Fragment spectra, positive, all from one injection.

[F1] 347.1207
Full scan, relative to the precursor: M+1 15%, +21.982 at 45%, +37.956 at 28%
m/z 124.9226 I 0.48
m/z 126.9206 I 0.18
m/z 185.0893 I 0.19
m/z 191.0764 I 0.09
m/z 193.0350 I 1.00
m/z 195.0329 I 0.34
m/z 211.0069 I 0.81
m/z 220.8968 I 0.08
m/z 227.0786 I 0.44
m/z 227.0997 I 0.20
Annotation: Composition C12H24KN2O7+; not identified further. Another ion of the same compound would help confirm this. RT = 1.3 min Collision energy 30.

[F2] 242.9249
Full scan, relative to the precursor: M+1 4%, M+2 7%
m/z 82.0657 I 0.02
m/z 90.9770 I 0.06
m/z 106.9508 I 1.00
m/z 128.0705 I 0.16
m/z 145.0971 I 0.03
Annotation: Likely inorganic or metal-containing ion. Estimated probability 0.80. RT = 1.3 min Collision energy 30.

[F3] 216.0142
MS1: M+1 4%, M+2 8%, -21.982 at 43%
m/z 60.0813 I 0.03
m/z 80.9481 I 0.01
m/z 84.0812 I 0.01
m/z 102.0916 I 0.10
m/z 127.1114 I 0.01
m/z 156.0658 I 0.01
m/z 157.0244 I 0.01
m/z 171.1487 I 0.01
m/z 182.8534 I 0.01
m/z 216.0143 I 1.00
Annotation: Composition C6H8KN3NaO2+; not identified further. Another ion of the same compound would help confirm this. RT = 1.3 min Collision energy 30.

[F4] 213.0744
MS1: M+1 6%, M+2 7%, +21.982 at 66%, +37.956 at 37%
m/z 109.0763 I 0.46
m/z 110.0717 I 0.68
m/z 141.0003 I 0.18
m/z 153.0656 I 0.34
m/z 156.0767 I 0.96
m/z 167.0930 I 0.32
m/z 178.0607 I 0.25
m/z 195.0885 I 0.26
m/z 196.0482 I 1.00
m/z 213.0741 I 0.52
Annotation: Tentatively Arginine, NC(N)=NCCCC(N)C(=O)O (C6H14N4O2, [M+K]+). Likely class: Carboxylic acids and derivatives. Another ion of the same compound would help confirm this. Estimated probability 0.65. RT = 1.3 min Collision energy 30.

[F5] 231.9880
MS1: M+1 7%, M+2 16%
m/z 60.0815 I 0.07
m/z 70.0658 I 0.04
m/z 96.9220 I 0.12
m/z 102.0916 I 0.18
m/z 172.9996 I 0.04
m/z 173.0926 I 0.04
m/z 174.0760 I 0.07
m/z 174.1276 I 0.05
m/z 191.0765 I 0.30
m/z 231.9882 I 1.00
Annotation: Not annotated. RT = 1.3 min Collision energy 30.

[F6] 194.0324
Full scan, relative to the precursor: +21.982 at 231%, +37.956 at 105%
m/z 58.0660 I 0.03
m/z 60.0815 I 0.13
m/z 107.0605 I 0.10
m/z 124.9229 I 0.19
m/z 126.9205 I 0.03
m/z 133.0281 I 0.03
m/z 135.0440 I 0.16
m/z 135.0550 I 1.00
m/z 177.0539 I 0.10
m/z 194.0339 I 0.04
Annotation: Composition C6H9KN3O2+; not identified further. Another ion of the same compound would help confirm this. RT = 1.3 min Collision energy 30.

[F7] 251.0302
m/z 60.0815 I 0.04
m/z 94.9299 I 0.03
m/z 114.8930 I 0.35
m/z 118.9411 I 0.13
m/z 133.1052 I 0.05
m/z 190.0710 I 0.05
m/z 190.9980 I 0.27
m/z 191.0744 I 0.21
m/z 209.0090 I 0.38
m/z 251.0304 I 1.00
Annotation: Unknown. RT = 1.3 min Collision energy 30.

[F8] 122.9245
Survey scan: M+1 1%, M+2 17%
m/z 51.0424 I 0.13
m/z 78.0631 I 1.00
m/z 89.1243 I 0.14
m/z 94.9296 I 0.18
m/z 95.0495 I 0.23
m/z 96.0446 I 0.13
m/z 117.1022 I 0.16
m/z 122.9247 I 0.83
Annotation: Losses from the precursor: CO to 94.9296. RT = 1.3 min Collision energy 30.

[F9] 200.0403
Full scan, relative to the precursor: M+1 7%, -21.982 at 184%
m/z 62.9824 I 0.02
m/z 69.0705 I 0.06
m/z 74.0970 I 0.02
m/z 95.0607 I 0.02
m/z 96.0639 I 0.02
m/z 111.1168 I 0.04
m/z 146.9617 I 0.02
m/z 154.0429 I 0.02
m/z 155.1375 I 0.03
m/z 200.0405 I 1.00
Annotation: Unknown. RT = 1.4 min Collision energy 30.

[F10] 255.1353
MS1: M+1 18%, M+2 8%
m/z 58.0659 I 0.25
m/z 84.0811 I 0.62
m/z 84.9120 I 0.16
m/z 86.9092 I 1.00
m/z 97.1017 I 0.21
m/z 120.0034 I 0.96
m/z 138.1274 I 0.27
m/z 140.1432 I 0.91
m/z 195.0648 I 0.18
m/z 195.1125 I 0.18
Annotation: By mass alone: 140.1432 C9H18N+, 138.1274 C9H16N+, 97.1017 C7H13+, 84.0811 C5H10N+. RT = 1.4 min Collision energy 30.

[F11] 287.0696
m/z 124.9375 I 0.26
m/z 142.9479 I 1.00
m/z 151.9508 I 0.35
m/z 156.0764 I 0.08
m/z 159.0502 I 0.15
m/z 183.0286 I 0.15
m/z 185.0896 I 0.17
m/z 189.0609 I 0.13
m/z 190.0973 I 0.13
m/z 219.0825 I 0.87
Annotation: Not annotated. The spectrum may be mixed. RT = 1.4 min Collision energy 30.

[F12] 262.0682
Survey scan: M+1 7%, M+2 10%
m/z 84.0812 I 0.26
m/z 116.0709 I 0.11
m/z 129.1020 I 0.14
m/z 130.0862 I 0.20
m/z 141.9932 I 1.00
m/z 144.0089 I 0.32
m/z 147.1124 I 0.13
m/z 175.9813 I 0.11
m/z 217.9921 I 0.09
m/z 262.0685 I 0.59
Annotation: Composition C8H17KNO6+; not identified further. Another ion of the same compound would help confirm this. RT = 1.4 min Collision energy 30.

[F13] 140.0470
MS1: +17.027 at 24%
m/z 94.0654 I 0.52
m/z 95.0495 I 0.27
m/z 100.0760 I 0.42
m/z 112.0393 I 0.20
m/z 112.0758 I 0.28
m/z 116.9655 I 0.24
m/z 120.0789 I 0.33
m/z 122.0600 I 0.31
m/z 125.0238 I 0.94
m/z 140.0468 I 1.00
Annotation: Ion formula probably C5H11KNO+. Another ion of the same compound would help confirm this. RT = 1.4 min Collision energy 30.

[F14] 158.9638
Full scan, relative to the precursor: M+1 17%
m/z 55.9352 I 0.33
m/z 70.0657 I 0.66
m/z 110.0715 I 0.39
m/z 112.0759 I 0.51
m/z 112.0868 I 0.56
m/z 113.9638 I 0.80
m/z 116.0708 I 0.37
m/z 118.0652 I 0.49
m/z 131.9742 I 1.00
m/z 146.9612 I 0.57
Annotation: Reads as salt cluster ion (C2H2O4Na3+). A better scan would help confirm this. Estimated probability 0.95. RT = 1.4 min Collision energy 30.

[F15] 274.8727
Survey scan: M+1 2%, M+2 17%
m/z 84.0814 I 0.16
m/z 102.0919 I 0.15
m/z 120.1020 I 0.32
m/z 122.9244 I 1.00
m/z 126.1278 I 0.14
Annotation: Unassigned. RT = 1.4 min Collision energy 30.

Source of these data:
Organism: Mus musculus
Mass spectrometer: Thermo Q Exactive Orbitrap
Time: day 21 after surgery
Method: positive mode
Strain: C57BL/6
Treatment: sham surgery
Material: kidney
Title: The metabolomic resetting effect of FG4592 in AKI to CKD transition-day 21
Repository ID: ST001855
